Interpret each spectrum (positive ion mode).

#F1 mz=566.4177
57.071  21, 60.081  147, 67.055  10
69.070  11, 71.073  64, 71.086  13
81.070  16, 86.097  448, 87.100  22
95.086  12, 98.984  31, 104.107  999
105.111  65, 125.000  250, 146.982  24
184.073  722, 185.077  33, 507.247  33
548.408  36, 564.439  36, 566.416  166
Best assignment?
Likely the lipid LPC 21:0 (C29H60NO7P, [M+H]+). Retention 195 s.
Annotated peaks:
  566.416 = precursor
  184.073 = C5H15NO4P+
  125.000 = C2H6O4P+
  104.107 = C5H14NO+
  86.097 = C5H12N+
  60.081 = C3H10N+

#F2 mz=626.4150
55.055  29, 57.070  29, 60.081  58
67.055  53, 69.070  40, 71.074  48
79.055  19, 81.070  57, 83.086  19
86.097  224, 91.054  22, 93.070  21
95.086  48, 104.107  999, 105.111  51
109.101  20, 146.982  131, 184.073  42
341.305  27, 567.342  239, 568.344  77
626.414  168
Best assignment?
A weak lead: LPC 24:2, C32H62NO7P, [M+Na]+. Retention 195 s.
Annotated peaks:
  626.414 = precursor
  567.342 = C29H53NaO7P+ (loss of C3H9N)
  146.982 = C2H5NaO4P+
  104.107 = C5H14NO+
  95.086 = C7H11+
  86.097 = C5H12N+
  81.070 = C6H9+
  69.070 = C5H9+
  67.055 = C5H7+
  60.081 = C3H10N+

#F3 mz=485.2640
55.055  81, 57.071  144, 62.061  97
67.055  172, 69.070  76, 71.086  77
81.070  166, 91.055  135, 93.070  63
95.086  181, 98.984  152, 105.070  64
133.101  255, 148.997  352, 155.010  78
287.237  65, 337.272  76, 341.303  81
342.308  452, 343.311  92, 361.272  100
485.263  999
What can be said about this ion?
C23H43NaO7P+; most likely C23H43O7P as [M+Na]+. No structure assigned. A better scan would help confirm this. Retention 196 s.
Annotated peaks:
  485.263 = precursor
  361.272 = C21H38NaO3+
  337.272 = C19H38NaO3+
  148.997 = C2H7NaO4P+
  133.101 = C10H13+
  105.070 = C8H9+
  95.086 = C7H11+
  93.070 = C7H9+
  91.055 = C7H7+
  81.070 = C6H9+
  71.086 = C5H11+
  69.070 = C5H9+
  67.055 = C5H7+
  57.071 = C4H9+
  55.055 = C4H7+
Candidates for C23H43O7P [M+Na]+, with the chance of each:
  CCCCCC=CCC=CCCCCCCCC(=O)OCC(O)COP(=O)(O)OCC: 32%
  none of these: 68%

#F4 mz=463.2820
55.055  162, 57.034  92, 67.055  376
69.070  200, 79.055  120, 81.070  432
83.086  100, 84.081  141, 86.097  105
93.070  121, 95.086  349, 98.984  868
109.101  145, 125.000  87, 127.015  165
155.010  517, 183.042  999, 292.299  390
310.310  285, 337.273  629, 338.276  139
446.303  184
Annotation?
Small ions: 109.101 C8H13+, 95.086 C7H11+, 93.070 C7H9+, 86.097 C5H12N+, 84.081 C5H10N+, 83.086 C6H11+, 81.070 C6H9+, 79.055 C6H7+, 69.070 C5H9+, 67.055 C5H7+, 57.034 C3H5O+, 55.055 C4H7+. Retention 197 s.

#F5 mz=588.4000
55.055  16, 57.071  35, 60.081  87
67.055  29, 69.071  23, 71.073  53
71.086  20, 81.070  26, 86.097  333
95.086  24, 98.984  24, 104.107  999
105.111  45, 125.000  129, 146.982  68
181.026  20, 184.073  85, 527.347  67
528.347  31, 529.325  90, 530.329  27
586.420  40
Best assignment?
A weak lead: LPC 21:0, C29H60NO7P, [M+Na]+. Retention 197 s.
Annotated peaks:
  529.325 = C26H51NaO7P+ (loss of C3H9N)
  527.347 = C27H53NaO6P+ (loss of C2H7NO)
  146.982 = C2H5NaO4P+
  104.107 = C5H14NO+
  86.097 = C5H12N+
  60.081 = C3H10N+

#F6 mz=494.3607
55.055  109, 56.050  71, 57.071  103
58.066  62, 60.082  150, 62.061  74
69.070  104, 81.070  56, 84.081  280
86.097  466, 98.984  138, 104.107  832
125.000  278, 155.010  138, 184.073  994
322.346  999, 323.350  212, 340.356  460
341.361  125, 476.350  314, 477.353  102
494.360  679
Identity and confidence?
A weak lead: LPC O-17:1, C25H52NO6P, [M+H]+. Retention 197 s.
Annotated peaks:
  494.360 = precursor
  476.350 = C25H51NO5P+ (loss of H2O)
  322.346 = C22H44N+
  184.073 = C5H15NO4P+
  155.010 = C3H8O5P+
  125.000 = C2H6O4P+
  104.107 = C5H14NO+
  98.984 = H4O4P+
  86.097 = C5H12N+
  84.081 = C5H10N+
  81.070 = C6H9+
  69.070 = C5H9+
  62.061 = C2H8NO+
  60.082 = C3H10N+
  58.066 = C3H8N+
  57.071 = C4H9+
  56.050 = C3H6N+
  55.055 = C4H7+

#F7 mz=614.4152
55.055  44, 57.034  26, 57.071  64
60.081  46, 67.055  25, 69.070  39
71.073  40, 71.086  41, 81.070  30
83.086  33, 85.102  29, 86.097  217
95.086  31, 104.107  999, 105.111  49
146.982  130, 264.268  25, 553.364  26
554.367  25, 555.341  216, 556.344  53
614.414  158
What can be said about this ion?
A weak lead: LPC 23:1, C31H62NO7P, [M+Na]+. Retention 197 s.
Annotated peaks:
  614.414 = precursor
  555.341 = C28H53NaO7P+ (loss of C3H9N)
  146.982 = C2H5NaO4P+
  104.107 = C5H14NO+
  86.097 = C5H12N+
  71.086 = C5H11+
  60.081 = C3H10N+
  57.071 = C4H9+
  55.055 = C4H7+

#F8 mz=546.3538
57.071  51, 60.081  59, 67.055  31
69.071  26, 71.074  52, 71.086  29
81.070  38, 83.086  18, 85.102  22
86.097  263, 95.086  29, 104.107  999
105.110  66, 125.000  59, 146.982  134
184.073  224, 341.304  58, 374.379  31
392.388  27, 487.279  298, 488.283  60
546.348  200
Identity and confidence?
C26H54NNaO7P+; most likely C26H54NO7P as [M+Na]+. No structure assigned. Likely class: Glycerophospholipids. Retention 198 s.
Annotated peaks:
  487.279 = C23H45NaO7P+ (loss of C3H9N)
  341.304 = C21H41O3+
  146.982 = C2H5NaO4P+
  104.107 = C5H14NO+
  86.097 = C5H12N+
  60.081 = C3H10N+
  57.071 = C4H9+

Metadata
Sample origin: Mus musculus
MS platform: Q Exactive Plus
Study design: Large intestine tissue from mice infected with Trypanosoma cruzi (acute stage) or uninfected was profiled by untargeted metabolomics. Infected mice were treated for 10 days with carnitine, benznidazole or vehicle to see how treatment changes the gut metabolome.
Treatment: vehicle
Health: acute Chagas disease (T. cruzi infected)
Material: large intestine tissue
Time: 10 days of treatment
Intestine segment position: A
Title: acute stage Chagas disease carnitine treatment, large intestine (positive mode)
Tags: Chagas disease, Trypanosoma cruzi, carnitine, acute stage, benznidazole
